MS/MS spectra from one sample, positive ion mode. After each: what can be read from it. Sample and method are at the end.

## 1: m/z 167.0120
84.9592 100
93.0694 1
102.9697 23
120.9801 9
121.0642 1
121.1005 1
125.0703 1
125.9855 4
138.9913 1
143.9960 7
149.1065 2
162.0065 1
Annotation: Likely inorganic or metal-containing ion. Elutes at 1.7 min.

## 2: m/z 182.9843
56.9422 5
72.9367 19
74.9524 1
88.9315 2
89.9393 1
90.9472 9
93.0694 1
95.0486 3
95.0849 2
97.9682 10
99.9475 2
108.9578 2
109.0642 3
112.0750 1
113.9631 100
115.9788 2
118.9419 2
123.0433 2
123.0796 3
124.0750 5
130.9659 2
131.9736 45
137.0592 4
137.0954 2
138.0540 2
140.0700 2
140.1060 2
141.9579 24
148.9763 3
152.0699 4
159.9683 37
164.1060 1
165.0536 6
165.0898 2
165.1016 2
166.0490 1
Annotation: Likely inorganic or metal-containing ion. Elutes at 1.7 min.

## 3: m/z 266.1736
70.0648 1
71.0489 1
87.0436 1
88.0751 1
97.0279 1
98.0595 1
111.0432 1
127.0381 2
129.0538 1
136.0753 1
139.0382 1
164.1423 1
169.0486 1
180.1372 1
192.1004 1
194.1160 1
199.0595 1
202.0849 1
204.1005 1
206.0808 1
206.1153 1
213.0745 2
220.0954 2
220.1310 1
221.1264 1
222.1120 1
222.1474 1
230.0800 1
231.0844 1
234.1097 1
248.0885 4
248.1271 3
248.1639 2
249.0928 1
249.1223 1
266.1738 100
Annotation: Ion formula probably C15H24NO3+. Elutes at 1.9 min.

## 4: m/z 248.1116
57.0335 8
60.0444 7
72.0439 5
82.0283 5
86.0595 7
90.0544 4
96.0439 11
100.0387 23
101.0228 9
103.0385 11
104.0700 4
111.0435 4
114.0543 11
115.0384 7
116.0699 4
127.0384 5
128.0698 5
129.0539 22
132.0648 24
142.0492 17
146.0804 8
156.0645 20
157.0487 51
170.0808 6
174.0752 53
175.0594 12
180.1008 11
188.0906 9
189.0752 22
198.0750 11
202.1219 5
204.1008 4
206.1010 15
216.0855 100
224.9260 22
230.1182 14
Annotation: Ion C10H18NO6+, likely [M+H]+ of C10H17NO6; structure open. Likely class: Carboxylic acids and derivatives. Elutes at 1.7 min.
Peaks: 216.0855: C9H14NO5+ loss of CH4O; 206.1010: C8H16NO5+ loss of C2H2O; 198.0750: C9H12NO4+ loss of CH6O2; 189.0752: C8H13O5+ loss of C2H5NO; 188.0906: C8H14NO4+ loss of C2H4O2; 175.0594: C7H11O5+ loss of C3H7NO; 174.0752: C7H12NO4+ loss of C3H6O2; 170.0808: C8H12NO3+ loss of C2H6O3; 157.0487: C7H9O4+ loss of C3H9NO2; 156.0645: C7H10NO3+ loss of C3H8O3; 146.0804: C6H12NO3+; 142.0492: C6H8NO3+; 132.0648: C5H10NO3+; 129.0539: C6H9O3+; 128.0698: C6H10NO2+; 127.0384: C6H7O3+; 116.0699: C5H10NO2+; 115.0384: C5H7O3+; 114.0543: C5H8NO2+; 103.0385: C4H7O3+; 101.0228: C4H5O3+; 100.0387: C4H6NO2+; 96.0439: C5H6NO+; 90.0544: C3H8NO2+; 86.0595: C4H8NO+; 82.0283: C4H4NO+; 72.0439: C3H6NO+; 60.0444: C2H6NO+; 57.0335: C3H5O+

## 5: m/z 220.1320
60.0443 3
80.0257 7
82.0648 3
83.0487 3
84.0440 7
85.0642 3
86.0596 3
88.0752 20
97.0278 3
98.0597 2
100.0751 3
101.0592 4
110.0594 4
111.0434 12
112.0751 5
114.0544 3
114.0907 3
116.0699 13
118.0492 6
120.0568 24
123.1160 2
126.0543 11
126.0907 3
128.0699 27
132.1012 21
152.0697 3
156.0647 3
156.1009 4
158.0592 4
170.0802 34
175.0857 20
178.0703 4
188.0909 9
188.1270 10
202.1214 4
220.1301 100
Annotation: Neutral losses: H2O to 202.1214. Small ions: 152.0697 C8H10NO2+, 132.1012 C6H14NO2+, 128.0699 C6H10NO2+, 126.0907 C7H12NO+, 126.0543 C6H8NO2+, 123.1160 C9H15+, 116.0699 C5H10NO2+, 114.0907 C6H12NO+, 114.0544 C5H8NO2+, 112.0751 C6H10NO+, 111.0434 C6H7O2+, 110.0594 C6H8NO+, 101.0592 C5H9O2+, 100.0751 C5H10NO+, 98.0597 C5H8NO+, 97.0278 C5H5O2+, 88.0752 C4H10NO+, 86.0596 C4H8NO+, 85.0642 C5H9O+, 84.0440 C4H6NO+, 83.0487 C5H7O+, 82.0648 C5H8N+, 60.0443 C2H6NO+. Elutes at 1.6 min.

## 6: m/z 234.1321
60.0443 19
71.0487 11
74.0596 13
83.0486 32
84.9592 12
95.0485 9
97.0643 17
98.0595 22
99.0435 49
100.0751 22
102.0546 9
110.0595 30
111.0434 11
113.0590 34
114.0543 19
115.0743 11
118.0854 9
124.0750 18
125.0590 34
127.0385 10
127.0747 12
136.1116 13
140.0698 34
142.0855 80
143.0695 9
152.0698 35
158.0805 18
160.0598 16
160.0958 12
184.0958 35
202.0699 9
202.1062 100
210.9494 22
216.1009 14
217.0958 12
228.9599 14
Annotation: Ion C10H20NO5+, likely [M+H]+ of C10H19NO5; structure open. Elutes at 1.8 min.
Peaks: 202.1062: C9H16NO4+ loss of CH4O; 184.0958: C9H14NO3+ loss of CH6O2; 160.0958: C7H14NO3+ loss of C3H6O2; 160.0598: C6H10NO4+ loss of C4H10O; 158.0805: C7H12NO3+ loss of C3H8O2; 152.0698: C8H10NO2+ loss of C2H10O3; 143.0695: C7H11O3+ loss of C3H9NO2; 142.0855: C7H12NO2+ loss of C3H8O3; 140.0698: C7H10NO2+ loss of C3H10O3; 136.1116: C9H14N+ loss of CH6O5; 127.0747: C7H11O2+; 127.0385: C6H7O3+; 125.0590: C7H9O2+; 124.0750: C7H10NO+; 118.0854: C5H12NO2+; 115.0743: C6H11O2+; 114.0543: C5H8NO2+; 113.0590: C6H9O2+; 111.0434: C6H7O2+; 110.0595: C6H8NO+; 102.0546: C4H8NO2+; 100.0751: C5H10NO+; 99.0435: C5H7O2+; 98.0595: C5H8NO+; 97.0643: C6H9O+; 95.0485: C6H7O+; 83.0486: C5H7O+; 74.0596: C3H8NO+; 71.0487: C4H7O+; 60.0443: C2H6NO+

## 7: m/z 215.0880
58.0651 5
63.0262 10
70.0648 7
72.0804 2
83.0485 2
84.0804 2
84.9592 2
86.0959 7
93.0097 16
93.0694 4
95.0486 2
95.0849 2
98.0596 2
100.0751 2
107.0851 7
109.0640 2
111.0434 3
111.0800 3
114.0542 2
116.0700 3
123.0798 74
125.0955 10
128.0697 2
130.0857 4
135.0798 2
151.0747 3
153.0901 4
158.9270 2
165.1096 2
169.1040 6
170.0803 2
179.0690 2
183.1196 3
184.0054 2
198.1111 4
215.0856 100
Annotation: Not annotated. Elutes at 1.7 min.

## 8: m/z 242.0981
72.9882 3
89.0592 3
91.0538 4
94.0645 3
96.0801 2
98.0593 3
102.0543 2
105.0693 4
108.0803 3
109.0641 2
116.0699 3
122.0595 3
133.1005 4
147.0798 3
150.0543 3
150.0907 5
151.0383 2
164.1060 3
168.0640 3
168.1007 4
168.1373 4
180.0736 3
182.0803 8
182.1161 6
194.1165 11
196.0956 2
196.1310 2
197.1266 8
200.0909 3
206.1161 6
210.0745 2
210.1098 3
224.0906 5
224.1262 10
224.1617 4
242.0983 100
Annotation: Ion formula probably C9H17NNaO5+. This scan alone may not settle the call. Elutes at 1.8 min.

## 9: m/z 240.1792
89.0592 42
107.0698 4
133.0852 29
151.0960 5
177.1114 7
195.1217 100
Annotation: Likely 3,6,9,12-Tetraoxatetradecan-1-ol, CCOCCOCCOCCOCCO (C10H22O5, [M+NH4]+). Likely class: Organooxygen compounds. Elutes at 1.7 min.
Peaks: 195.1217: C8H19O5+ loss of C2H7N; 177.1114: C8H17O4+ loss of C2H9NO; 151.0960: C6H15O4+ loss of C4H11NO; 107.0698: C4H11O3+; 89.0592: C4H9O2+
Structure candidates for C10H22O5 [M+NH4]+, most likely first: 3,6,9,12-Tetraoxatetradecan-1-ol, CCOCCOCCOCCOCCO, p=73%; not listed, p=27%

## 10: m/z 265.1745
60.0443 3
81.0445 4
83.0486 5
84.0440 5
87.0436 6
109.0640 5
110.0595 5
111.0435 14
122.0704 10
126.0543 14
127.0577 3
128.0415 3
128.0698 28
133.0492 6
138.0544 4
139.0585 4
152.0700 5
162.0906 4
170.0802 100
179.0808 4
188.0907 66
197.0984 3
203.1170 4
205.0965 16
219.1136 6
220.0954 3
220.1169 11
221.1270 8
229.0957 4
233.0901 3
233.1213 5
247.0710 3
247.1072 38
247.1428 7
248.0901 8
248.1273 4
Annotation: Ion C11H25N2O5+, likely [M+NH4]+ of C11H21NO5; structure open. This scan alone may not settle the call. Elutes at 1.6 min.
Peaks: 220.1169: C9H18NO5+ loss of C2H7N; 188.0907: C8H14NO4+ loss of C3H11NO; 170.0802: C8H12NO3+ loss of C3H13NO2; 152.0700: C8H10NO2+; 139.0585: C4H11O5+; 138.0544: C7H8NO2+; 133.0492: C5H9O4+; 128.0698: C6H10NO2+; 126.0543: C6H8NO2+; 111.0435: C6H7O2+; 110.0595: C6H8NO+; 109.0640: C7H9O+; 87.0436: C4H7O2+; 84.0440: C4H6NO+; 83.0486: C5H7O+

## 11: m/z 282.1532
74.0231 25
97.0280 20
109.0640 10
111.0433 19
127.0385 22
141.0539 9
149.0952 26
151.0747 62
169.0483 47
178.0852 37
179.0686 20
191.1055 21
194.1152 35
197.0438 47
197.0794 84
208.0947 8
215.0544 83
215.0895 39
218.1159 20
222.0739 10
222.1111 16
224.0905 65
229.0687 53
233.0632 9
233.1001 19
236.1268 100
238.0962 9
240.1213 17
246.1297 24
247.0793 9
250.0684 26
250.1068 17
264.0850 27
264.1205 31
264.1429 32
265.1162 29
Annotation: The ion is C11H24NO7+. This ion alone may not settle the call. Elutes at 1.6 min.

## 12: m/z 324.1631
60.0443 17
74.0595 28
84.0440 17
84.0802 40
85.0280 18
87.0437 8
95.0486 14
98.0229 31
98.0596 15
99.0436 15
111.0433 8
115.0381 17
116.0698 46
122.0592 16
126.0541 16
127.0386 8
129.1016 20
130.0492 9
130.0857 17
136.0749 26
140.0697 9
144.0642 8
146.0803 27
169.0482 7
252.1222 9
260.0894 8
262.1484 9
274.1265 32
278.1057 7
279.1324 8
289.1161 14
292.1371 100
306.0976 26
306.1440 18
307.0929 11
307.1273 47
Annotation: Ion C13H26NO8+, likely [M+H]+ of C13H25NO8; structure open. This scan alone may not settle the call. Elutes at 1.8 min.
Peaks: 292.1371: C12H22NO7+ loss of CH4O; 274.1265: C12H20NO6+ loss of CH6O2; 252.1222: C13H18NO4+ loss of H8O4; 169.0482: C8H9O4+; 146.0803: C6H12NO3+; 144.0642: C6H10NO3+; 140.0697: C7H10NO2+; 136.0749: C8H10NO+; 130.0857: C6H12NO2+; 130.0492: C5H8NO3+; 127.0386: C6H7O3+; 126.0541: C6H8NO2+; 122.0592: C7H8NO+; 116.0698: C5H10NO2+; 115.0381: C5H7O3+; 111.0433: C6H7O2+; 99.0436: C5H7O2+; 98.0596: C5H8NO+; 98.0229: C4H4NO2+; 95.0486: C6H7O+; 87.0437: C4H7O2+; 85.0280: C4H5O2+; 84.0802: C5H10N+; 84.0440: C4H6NO+; 74.0595: C3H8NO+; 60.0443: C2H6NO+

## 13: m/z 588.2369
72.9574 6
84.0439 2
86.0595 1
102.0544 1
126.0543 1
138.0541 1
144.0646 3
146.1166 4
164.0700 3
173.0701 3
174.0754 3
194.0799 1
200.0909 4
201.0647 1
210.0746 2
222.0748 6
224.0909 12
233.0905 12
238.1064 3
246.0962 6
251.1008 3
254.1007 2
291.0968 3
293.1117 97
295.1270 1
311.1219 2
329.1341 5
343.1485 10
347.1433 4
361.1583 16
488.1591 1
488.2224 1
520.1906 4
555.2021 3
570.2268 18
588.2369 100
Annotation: Neutral losses: H2O to 570.2268. Candidate ion formulas, none certain: C25H38N3O13+ (score 0.45, explains 92%). Elutes at 1.7 min.

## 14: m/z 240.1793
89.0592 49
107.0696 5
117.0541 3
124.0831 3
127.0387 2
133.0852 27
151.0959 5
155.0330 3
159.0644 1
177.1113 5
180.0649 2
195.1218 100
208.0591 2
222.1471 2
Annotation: Likely 3,6,9,12-Tetraoxatetradecan-1-ol, CCOCCOCCOCCOCCO (C10H22O5, [M+NH4]+). Elutes at 1.7 min.
Peaks: 195.1218: C8H19O5+ loss of C2H7N; 177.1113: C8H17O4+ loss of C2H9NO; 151.0959: C6H15O4+ loss of C4H11NO; 107.0696: C4H11O3+; 89.0592: C4H9O2+
Structure candidates for C10H22O5 [M+NH4]+, most likely first: 3,6,9,12-Tetraoxatetradecan-1-ol, CCOCCOCCOCCOCCO, p=72%; not listed, p=28%

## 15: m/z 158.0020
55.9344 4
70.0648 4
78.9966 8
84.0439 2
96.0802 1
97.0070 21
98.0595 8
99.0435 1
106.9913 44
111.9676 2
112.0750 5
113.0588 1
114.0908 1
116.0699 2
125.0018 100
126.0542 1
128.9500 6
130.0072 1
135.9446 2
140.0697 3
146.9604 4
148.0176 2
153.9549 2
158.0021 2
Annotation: Not annotated. Elutes at 1.9 min.

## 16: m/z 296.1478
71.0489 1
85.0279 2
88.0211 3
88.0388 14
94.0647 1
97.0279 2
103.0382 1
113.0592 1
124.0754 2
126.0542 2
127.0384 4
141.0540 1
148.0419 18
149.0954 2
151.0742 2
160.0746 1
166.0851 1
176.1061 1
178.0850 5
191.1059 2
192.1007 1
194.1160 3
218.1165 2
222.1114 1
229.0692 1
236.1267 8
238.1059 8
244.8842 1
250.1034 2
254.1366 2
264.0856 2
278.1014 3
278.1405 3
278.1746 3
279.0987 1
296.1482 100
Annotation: The ion is C15H22NO5+. Elutes at 1.7 min.
Peaks: 296.1482: C15H22NO5+ precursor; 254.1366: C13H20NO4+ loss of C2H2O; 238.1059: C12H16NO4+ loss of C3H6O; 236.1267: C13H18NO3+ loss of C2H4O2; 222.1114: C12H16NO3+ loss of C3H6O2; 218.1165: C13H16NO2+ loss of C2H6O3; 194.1160: C11H16NO2+; 192.1007: C11H14NO2+; 191.1059: C12H15O2+; 178.0850: C10H12NO2+; 176.1061: C11H14NO+; 166.0851: C9H12NO2+; 160.0746: C10H10NO+; 151.0742: C9H11O2+; 149.0954: C10H13O+; 141.0540: C7H9O3+; 127.0384: C6H7O3+; 126.0542: C6H8NO2+; 124.0754: C7H10NO+; 113.0592: C6H9O2+; 103.0382: C4H7O3+; 97.0279: C5H5O2+; 94.0647: C6H8N+; 88.0388: C3H6NO2+; 85.0279: C4H5O2+; 71.0489: C4H7O+

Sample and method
Source given for the study: environmental samples
This injection: extract: PPL solid-phase extraction; material: algae extract 5% in marine DOM; method: laboratory 30
Dataset: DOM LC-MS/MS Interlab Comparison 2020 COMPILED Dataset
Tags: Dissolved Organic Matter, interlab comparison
